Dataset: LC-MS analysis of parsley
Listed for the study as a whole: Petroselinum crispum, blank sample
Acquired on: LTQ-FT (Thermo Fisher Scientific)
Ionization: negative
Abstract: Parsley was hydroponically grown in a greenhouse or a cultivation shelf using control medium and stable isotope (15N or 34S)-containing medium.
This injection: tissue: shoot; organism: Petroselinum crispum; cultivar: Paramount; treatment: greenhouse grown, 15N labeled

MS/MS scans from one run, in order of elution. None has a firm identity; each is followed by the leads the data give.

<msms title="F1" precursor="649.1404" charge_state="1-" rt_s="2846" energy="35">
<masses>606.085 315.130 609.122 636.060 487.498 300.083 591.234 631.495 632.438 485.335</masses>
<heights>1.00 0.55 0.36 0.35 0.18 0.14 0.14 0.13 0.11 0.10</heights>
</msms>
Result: Ranked ion formulas (unconfirmed): C21H35N2O17P2- 0.12. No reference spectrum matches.

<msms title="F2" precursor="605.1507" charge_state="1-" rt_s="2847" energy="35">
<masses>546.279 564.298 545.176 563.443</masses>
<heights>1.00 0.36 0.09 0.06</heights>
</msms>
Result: Best ion formula, uncertain: C28H29O15-. This scan alone may not settle the call. Some main peaks are unassigned, so the spectrum may be mixed.

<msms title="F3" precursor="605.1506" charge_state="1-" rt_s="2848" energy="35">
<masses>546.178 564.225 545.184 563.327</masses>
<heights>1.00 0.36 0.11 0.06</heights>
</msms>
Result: Best ion formula, uncertain: C28H29O15-. This scan alone may not settle the call. Some main peaks are unassigned, so the spectrum may be mixed.

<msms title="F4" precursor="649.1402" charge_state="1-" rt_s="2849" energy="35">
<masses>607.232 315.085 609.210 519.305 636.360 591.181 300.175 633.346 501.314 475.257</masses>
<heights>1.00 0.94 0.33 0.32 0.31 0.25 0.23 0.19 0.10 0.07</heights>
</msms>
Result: Best ion formula, uncertain: C29H29O17-. Some main peaks are unassigned, so the spectrum may be mixed.

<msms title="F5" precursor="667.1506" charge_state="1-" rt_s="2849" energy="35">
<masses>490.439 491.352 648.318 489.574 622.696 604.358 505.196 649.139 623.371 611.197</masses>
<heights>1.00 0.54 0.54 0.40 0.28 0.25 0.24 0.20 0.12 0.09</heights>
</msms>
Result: Best ion formula, uncertain: C29H31O18-. Some main peaks are unassigned, so the spectrum may be mixed.

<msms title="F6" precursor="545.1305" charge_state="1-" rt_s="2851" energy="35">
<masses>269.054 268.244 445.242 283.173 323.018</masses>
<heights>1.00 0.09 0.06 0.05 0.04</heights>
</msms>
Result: Best ion formula, uncertain: C26H25O13-. Another ion of the same compound would help confirm this.

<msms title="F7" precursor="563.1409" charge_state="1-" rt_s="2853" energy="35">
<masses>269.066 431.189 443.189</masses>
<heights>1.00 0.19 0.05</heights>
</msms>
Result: Best ion formula, uncertain: C26H27O14-. This scan alone may not settle the call. Confidence 0.90.
Fragment ions: 269.066 = C12H13O7-

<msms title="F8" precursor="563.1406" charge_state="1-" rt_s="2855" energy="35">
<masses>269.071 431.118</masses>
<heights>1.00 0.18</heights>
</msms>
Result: Best ion formula, uncertain: C26H27O14-. This scan alone may not settle the call. Some main peaks are unassigned, so the spectrum may be mixed.

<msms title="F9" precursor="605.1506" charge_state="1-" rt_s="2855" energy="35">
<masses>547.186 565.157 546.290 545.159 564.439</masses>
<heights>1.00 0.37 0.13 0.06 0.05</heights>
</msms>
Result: Best ion formula, uncertain: C28H29O15-. This scan alone may not settle the call. Some main peaks are unassigned, so the spectrum may be mixed.

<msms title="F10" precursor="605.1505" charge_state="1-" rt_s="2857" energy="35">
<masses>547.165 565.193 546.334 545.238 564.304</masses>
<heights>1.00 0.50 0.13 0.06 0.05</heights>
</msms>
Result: Best ion formula, uncertain: C28H29O15-. This scan alone may not settle the call. Some main peaks are unassigned, so the spectrum may be mixed.

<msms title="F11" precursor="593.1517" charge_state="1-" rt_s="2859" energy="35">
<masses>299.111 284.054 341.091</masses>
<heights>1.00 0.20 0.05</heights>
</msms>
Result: Best ion formula, uncertain: C27H29O15-. This scan alone may not settle the call.

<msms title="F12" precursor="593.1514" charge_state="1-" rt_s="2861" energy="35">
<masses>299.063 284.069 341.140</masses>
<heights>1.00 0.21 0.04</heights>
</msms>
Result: Best ion formula, uncertain: C27H29O15-. Confidence 0.86.
Fragment ions: 341.140 = C20H21O5-; 299.063 = C9H15O11-; 284.069 = C16H12O5-•

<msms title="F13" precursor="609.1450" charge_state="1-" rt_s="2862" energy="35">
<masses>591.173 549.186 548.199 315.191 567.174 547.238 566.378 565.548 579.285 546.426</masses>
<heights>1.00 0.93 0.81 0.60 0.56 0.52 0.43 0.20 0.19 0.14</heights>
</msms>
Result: The ion is C27H29O16-. This scan alone may not settle the call. Some main peaks are unassigned, so the spectrum may be mixed.

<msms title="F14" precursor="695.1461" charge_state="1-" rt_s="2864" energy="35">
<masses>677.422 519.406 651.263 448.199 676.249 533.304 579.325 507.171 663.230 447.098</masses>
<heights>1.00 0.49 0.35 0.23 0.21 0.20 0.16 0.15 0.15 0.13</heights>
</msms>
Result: Best ion formula, uncertain: C30H31O19-. Some main peaks are unassigned, so the spectrum may be mixed.

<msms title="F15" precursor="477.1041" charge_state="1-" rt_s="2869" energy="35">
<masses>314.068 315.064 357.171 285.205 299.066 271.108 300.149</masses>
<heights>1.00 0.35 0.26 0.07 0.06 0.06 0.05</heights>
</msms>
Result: Best ion formula, uncertain: C22H21O12-. Another ion of the same compound would help confirm this. Some main peaks are unassigned, so the spectrum may be mixed.
